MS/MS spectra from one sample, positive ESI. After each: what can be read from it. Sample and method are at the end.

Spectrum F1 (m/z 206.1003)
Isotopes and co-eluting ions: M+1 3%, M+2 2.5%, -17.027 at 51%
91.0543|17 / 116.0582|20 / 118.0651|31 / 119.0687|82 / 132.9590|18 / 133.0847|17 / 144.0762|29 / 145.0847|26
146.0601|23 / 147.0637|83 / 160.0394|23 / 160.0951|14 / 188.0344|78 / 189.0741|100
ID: Ion formula C11H13N2O2+; adduct and structure open. The selected precursor is its M+1 isotope peak. Eluted at 192 s. Collision energy 60.

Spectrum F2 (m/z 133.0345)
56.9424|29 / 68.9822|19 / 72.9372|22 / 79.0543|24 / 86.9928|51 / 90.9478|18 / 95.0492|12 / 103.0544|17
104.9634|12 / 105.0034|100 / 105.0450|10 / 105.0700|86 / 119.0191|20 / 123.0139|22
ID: Reads as magnesium adduct ion (MgC3H9O4+). The spectrum may be mixed. Eluted at 197 s. Collision energy 60.

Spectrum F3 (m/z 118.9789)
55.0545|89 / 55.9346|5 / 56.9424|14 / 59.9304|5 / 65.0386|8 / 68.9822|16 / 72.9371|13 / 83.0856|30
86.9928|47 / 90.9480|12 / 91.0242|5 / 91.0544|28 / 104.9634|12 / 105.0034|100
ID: No confident formula. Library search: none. The spectrum may be mixed. Eluted at 197 s. Collision energy 60.

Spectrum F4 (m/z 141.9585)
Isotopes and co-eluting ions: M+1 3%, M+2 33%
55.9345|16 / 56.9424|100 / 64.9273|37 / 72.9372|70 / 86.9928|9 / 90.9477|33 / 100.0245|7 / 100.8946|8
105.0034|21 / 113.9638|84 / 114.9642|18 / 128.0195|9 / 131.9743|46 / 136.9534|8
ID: Reads as inorganic or metal-containing ion. Eluted at 188 s. Collision energy 60.

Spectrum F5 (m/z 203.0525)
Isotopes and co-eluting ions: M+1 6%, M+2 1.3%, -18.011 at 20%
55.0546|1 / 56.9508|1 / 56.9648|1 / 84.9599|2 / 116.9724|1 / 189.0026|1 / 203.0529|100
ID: Ion formula C6H12NaO6+; adduct and structure open. This scan alone may not settle the call. Eluted at 197 s. Collision energy 60.

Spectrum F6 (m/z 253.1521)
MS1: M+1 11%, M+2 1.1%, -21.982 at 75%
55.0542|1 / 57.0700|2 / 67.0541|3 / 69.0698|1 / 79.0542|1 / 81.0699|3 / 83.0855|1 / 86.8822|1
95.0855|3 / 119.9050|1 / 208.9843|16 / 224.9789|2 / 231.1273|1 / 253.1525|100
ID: Ion formula C11H22N2NaO3+; adduct and structure open. This ion alone may not settle the call. Eluted at 189 s. Collision energy 60.

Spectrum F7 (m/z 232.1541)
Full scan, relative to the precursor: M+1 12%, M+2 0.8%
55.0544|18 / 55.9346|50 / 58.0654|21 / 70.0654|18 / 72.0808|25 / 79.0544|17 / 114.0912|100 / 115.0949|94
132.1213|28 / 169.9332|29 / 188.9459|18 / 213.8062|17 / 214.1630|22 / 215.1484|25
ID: Ion formula C11H22NO4+; adduct and structure open. Much of the strong signal is not assigned to this ion. Eluted at 188 s. Collision energy 60.

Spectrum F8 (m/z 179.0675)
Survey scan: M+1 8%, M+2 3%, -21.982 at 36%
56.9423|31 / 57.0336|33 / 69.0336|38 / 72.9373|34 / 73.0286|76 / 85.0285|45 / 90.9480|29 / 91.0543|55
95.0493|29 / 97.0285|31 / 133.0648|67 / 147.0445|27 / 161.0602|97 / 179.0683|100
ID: Fragments with one fitting formula: 97.0285 C5H5O2+, 95.0493 C6H7O+, 85.0285 C4H5O2+, 73.0286 C3H5O2+, 69.0336 C4H5O+, 57.0336 C3H5O+. No confident formula. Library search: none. Eluted at 190 s. Collision energy 60.

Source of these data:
Sample origin: Cormus domestica
Instrument: Thermo Q Exactive Orbitrap
Time: T3 (ripening stage 3)
Extract: ethanol:water 4:1
Method: positive mode, data-dependent top5 MS2
Material: fruit
Sample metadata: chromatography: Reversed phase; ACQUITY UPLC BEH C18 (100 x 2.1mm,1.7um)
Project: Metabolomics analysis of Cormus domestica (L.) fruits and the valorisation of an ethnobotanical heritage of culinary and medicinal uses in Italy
